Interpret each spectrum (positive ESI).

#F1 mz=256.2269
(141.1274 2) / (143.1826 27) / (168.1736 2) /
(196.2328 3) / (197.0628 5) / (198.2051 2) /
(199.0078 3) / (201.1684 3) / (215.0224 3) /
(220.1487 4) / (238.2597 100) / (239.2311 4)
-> Ion formula probably C15H30NO2+. A better scan would help confirm this. Some main peaks are unassigned, so the spectrum may be mixed. Observed at 188 s.

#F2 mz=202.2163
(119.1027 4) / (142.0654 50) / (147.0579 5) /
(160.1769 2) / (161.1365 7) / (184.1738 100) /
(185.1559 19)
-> Ion formula probably C12H28NO+. Some main peaks are unassigned, so the spectrum may be mixed. Observed at 253 s.

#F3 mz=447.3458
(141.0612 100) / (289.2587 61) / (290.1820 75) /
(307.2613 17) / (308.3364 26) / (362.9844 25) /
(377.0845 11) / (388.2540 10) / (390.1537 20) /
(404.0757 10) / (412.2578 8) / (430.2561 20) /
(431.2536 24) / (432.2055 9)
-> Ion formula probably C28H47O4+. Some main peaks are unassigned, so the spectrum may be mixed. Observed at 321 s.

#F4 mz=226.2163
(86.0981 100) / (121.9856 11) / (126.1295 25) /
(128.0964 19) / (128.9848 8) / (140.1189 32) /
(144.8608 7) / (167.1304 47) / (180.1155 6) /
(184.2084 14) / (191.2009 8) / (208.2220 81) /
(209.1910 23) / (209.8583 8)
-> Ion formula probably C14H28NO+. Some main peaks are unassigned, so the spectrum may be mixed. Observed at 510 s.

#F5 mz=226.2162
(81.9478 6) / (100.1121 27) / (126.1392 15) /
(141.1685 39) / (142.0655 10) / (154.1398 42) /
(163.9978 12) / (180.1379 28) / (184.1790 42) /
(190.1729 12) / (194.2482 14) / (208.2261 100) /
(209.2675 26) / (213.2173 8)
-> Not annotated. Observed at 587 s.

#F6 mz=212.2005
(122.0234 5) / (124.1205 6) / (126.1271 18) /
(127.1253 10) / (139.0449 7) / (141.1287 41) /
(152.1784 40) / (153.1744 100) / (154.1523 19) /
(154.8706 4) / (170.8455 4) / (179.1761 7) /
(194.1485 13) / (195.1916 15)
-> Ion formula probably C13H26NO+. Some main peaks are unassigned, so the spectrum may be mixed. Observed at 690 s.

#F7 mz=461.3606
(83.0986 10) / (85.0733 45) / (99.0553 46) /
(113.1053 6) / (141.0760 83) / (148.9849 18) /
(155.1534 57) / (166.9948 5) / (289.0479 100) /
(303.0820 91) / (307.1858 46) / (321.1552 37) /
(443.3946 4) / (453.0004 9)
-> No annotation. Observed at 1689 s.

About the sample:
Instrument: LTQ Velos ETD
Method: LC-MS/MS lipidomics, positive mode
Run type: blank
Dataset: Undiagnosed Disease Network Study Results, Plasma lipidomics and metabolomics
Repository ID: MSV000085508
